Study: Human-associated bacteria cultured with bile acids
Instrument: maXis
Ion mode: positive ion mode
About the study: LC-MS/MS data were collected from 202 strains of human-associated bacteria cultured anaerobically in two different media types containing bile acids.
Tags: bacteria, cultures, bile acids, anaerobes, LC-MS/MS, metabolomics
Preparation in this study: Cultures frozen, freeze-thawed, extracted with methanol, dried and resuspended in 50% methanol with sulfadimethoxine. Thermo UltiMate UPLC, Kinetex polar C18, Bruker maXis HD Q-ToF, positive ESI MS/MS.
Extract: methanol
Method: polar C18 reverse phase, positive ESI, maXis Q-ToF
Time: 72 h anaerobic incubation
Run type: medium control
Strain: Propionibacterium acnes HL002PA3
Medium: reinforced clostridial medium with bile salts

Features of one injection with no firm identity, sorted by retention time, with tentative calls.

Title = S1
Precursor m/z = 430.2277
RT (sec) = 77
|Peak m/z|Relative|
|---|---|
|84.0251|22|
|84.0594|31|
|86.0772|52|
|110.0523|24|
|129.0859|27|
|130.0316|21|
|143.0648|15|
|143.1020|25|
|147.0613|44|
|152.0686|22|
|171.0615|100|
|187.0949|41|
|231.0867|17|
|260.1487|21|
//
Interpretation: Tentative composition C18H32N5O7+. A better scan would help confirm this.

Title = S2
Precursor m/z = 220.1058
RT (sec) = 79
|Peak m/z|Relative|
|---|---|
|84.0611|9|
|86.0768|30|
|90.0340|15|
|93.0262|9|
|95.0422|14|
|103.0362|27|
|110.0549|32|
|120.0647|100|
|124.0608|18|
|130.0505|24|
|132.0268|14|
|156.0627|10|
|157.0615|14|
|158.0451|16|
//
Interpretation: Not annotated.

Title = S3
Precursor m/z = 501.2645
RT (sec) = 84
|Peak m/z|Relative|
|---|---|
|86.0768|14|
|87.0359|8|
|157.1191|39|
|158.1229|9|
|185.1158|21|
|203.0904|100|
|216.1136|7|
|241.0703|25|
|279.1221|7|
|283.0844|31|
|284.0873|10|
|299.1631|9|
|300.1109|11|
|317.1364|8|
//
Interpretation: C21H37N6O8+; most likely C21H36N6O8 as [M+H]+. No structure assigned. A better scan would help confirm this.
Peak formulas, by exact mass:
m/z 203.0904 C9H15O5+
m/z 216.1136 C12H14N3O+
m/z 241.0703 C11H13O6+
m/z 279.1221 C15H19O5+

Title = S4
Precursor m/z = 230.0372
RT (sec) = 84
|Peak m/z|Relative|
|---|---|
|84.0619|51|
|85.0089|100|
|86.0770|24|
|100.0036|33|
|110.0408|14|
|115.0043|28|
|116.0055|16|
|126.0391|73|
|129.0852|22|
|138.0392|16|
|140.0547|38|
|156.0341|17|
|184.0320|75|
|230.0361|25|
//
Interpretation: Losses from the precursor: CH2O2 to 184.0320. By mass alone: 100.0036 C3H2NO3+.

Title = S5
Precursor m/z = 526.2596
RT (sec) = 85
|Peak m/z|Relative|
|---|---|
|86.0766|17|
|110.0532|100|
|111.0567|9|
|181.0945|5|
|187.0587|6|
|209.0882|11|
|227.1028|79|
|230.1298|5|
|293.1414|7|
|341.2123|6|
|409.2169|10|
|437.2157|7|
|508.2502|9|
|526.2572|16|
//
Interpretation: Tentative composition C22H36N7O8+. A better scan would help confirm this. Much of the strong signal is not assigned to this ion.

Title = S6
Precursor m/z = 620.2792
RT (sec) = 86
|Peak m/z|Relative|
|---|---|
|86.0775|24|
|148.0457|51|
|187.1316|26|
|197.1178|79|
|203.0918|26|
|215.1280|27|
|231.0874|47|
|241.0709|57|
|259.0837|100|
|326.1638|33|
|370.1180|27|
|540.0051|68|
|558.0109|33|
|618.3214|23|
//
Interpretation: C25H42N5O13+; most likely C25H41N5O13 as [M+H]+. No structure assigned. A better scan would help confirm this.
Peak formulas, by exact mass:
m/z 197.1178 C11H17O3+
m/z 326.1638 C22H20N3+

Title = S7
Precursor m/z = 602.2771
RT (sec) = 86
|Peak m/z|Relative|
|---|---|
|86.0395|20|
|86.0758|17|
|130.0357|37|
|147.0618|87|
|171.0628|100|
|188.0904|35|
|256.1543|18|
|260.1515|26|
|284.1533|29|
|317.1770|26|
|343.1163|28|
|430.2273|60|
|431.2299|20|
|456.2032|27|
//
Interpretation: C24H40N7O11+; most likely C24H39N7O11 as [M+H]+. No structure assigned. A better scan would help confirm this.
Peak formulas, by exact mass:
m/z 260.1515 C13H18N5O+
m/z 284.1533 C17H20N2O2+•
m/z 456.2032 C14H30N7O10+

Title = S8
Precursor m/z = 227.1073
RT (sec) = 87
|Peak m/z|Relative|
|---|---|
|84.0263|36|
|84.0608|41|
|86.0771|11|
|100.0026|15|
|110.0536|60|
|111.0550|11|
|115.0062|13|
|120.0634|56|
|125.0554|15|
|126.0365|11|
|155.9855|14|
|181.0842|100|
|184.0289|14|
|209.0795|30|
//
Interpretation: Not annotated.

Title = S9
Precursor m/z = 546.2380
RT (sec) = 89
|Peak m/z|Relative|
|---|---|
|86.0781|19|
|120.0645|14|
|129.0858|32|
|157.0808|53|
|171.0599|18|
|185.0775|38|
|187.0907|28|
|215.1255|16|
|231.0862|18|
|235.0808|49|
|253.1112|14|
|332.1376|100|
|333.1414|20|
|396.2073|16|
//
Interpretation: Tentative composition C22H36N5O11+. A better scan would help confirm this.
Peak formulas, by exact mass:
m/z 185.0775 C4H13N2O6+
m/z 231.0862 C10H15O6+
m/z 235.0808 C9H15O7+
m/z 253.1112 C16H15NO2+•
m/z 332.1376 C17H20N2O5+•
m/z 396.2073 C14H30N5O8+

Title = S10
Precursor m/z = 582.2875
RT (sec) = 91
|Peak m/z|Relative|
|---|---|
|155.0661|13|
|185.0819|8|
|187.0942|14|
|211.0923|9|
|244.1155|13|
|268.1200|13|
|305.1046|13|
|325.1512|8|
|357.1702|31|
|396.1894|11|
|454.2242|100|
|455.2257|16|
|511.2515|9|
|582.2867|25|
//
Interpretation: C25H40N7O9+; most likely C25H39N7O9 as [M+H]+. No structure assigned. A better scan would help confirm this.
Peak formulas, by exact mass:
m/z 155.0661 C3H11N2O5+
m/z 185.0819 C10H9N4+
m/z 211.0923 C6H15N2O6+
m/z 244.1155 C7H14N7O3+
m/z 268.1200 C14H14N5O+
m/z 454.2242 C15H32N7O9+
m/z 511.2515 C22H35N6O8+
m/z 582.2867 C25H40N7O9+ (precursor)
Chance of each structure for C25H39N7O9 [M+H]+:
CC(N)C(=O)NCC(=O)N1CCCC1C(=O)N1CC(O)CC1C(=O)NCC(=O)N1CCCC1C(=O)NC(C)C(=O)O (in silico), p=10%
not listed, p=90%

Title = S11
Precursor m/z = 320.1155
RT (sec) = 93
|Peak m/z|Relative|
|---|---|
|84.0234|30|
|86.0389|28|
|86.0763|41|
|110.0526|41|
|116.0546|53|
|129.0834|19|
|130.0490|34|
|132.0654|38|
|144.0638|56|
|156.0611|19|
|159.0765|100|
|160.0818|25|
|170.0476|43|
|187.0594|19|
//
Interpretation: By mass alone: 132.0654 C5H10NO3+, 130.0490 C5H8NO3+.

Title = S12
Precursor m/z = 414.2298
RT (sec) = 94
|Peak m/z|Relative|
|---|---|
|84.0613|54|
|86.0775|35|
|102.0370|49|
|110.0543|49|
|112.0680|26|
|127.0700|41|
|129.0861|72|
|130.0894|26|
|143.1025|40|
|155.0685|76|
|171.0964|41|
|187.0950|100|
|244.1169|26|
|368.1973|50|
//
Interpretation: Unassigned.

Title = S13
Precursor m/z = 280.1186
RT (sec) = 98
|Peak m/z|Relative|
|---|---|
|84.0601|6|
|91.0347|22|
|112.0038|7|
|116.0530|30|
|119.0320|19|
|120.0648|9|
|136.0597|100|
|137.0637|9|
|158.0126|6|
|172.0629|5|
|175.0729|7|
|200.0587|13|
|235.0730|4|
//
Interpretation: Tentative composition C14H18NO5+. Possibly formed in the source.
Peak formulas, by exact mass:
m/z 112.0038 C4H2NO3+
m/z 120.0648 C4H10NO3+
m/z 136.0597 C4H10NO4+

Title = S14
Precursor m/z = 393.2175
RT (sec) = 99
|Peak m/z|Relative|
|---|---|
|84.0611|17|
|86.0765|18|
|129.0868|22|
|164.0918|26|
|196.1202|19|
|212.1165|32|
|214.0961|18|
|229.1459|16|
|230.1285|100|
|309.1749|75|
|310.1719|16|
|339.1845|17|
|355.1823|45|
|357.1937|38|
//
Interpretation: Losses from the precursor: 3 H2O to 339.1845.

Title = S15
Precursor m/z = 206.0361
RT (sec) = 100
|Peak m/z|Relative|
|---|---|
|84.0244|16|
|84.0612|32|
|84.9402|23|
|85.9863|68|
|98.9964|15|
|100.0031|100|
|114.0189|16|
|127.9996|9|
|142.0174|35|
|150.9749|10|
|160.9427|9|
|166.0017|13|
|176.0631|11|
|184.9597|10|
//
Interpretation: Not annotated.

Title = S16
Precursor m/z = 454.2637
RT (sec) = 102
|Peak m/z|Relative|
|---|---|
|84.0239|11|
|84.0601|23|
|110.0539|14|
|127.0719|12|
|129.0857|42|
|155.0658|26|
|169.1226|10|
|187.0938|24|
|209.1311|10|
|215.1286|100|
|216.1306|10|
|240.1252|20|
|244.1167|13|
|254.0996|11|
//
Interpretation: By mass alone: 169.1226 C10H17O2+.

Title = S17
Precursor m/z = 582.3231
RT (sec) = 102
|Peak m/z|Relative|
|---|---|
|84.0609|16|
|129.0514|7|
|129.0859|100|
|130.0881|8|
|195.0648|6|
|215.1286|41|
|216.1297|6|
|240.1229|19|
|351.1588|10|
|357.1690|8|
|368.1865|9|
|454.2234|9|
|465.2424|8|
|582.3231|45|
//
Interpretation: Composition C26H44N7O8+; not identified further. A better scan would help confirm this.

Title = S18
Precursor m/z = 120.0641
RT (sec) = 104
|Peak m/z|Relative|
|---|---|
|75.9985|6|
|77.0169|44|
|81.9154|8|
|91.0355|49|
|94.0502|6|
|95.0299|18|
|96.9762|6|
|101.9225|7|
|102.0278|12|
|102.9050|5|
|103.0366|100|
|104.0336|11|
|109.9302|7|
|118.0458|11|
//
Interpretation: Losses from the precursor: NH3 to 103.0366. By mass alone: 104.0336 C3H6NO3+.

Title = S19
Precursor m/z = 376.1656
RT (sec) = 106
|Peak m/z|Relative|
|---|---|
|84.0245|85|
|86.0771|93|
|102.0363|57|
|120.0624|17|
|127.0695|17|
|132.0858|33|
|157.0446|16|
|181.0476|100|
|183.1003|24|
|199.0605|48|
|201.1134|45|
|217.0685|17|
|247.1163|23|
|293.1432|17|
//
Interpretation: Tentative composition C19H23FN3O4+. A better scan would help confirm this.

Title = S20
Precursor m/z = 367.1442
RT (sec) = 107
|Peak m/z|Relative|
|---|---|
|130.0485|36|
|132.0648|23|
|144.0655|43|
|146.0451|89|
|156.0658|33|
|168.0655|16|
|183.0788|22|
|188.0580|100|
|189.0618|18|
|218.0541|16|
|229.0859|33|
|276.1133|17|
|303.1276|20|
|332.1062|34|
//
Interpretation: Losses from the precursor: H2O + NH3 to 332.1062, CH2O2 + H2O to 303.1276. By mass alone: 156.0658 C7H10NO3+, 144.0655 C6H10NO3+, 132.0648 C5H10NO3+.

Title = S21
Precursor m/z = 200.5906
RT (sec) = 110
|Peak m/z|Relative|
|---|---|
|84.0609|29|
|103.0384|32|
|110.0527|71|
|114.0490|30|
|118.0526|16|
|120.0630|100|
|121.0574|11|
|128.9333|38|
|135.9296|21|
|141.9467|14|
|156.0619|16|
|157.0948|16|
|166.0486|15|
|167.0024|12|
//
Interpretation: No annotation.

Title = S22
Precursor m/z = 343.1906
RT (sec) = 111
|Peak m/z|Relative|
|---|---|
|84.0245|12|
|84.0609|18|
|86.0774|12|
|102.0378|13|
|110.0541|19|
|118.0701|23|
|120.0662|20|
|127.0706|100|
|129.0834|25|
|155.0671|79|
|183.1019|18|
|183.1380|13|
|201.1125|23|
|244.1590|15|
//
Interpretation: Tentative composition C21H27O4+. Much of the strong signal is not assigned to this ion.

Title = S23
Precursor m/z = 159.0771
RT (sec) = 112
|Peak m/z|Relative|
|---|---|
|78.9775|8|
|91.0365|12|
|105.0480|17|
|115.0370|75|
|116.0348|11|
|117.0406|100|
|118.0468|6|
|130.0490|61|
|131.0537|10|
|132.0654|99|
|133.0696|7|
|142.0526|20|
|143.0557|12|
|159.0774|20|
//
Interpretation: Losses from the precursor: HCN to 132.0654. By mass alone: 132.0654 C5H10NO3+, 130.0490 C5H8NO3+, 116.0348 C4H6NO3+.

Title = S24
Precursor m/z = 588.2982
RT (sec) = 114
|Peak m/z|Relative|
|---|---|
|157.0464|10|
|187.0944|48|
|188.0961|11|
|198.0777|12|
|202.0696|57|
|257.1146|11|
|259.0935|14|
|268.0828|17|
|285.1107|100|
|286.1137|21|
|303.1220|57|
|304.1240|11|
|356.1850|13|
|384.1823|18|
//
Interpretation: Tentative composition C24H42N7O10+. A better scan would help confirm this.
Peak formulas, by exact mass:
m/z 198.0777 C10H8N5+
m/z 202.0696 C6H10N4O4+•
m/z 303.1220 C17H19O5+

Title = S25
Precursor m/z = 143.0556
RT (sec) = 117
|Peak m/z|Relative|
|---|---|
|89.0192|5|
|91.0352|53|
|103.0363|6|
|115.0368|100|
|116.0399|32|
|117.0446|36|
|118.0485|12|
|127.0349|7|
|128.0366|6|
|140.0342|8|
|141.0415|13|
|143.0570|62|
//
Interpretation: Not annotated.

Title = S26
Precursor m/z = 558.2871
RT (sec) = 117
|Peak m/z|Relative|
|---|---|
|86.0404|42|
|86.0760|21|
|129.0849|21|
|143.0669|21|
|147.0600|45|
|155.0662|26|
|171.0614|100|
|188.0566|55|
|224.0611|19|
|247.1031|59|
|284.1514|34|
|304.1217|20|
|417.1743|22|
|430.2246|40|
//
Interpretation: Tentative composition C23H40N7O9+. A better scan would help confirm this.
Peak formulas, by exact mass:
m/z 155.0662 C3H11N2O5+
m/z 171.0614 C3H11N2O6+
m/z 188.0566 C8H6N5O+
m/z 247.1031 C8H15N4O5+
m/z 284.1514 C15H18N5O+
m/z 430.2246 C13H32N7O9+

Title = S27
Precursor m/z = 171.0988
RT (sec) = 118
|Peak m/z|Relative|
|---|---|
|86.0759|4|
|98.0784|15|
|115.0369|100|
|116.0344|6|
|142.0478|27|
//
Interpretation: C7H16NaO3+; most likely C7H16O3 as [M+Na]+. No structure assigned.
Peak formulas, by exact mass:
m/z 115.0369 C3H8NaO3+
Chance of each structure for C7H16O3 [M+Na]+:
3-[(2-methylpropan-2-yl)oxy]propane-1,2-diol, CC(C)(C)OCC(O)CO, p=29%
2-[(2-methylpropan-2-yl)oxy]propane-1,3-diol, CC(C)(C)OC(CO)CO, p=6%
not listed, p=65%

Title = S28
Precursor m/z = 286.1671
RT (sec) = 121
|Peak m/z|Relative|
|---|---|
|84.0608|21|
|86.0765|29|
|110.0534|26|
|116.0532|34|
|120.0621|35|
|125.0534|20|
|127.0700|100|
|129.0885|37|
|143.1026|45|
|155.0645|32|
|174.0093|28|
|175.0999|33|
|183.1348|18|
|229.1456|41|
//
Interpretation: Not annotated.

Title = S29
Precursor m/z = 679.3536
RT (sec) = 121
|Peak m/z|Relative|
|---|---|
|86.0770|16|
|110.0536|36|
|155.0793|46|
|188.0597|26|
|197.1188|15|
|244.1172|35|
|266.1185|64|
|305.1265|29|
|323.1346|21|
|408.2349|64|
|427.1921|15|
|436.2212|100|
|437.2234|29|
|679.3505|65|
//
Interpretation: Tentative composition C29H47N10O9+. A better scan would help confirm this.
Peak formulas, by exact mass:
m/z 197.1188 C14H15N+•
m/z 244.1172 C11H18NO5+
m/z 266.1185 C17H16NO2+
m/z 679.3505 C29H47N10O9+ (precursor)
Chance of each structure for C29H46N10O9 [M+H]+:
CC(C)CC(NC(=O)CNC(=O)C(CCC(N)=O)NC(=O)C(N)Cc1cnc[nH]1)C(=O)N1CCCC1C(=O)NC(CCC(N)=O)C(=O)O, p=22%
CC(NC(=O)C(NC(=O)C(Cc1cnc[nH]1)NC(=O)C(N)CCC(N)=O)C(C)C)C(=O)N1CCCC1C(=O)NC(CCC(N)=O)C(=O)O (in silico), p=5%
not listed, p=73%
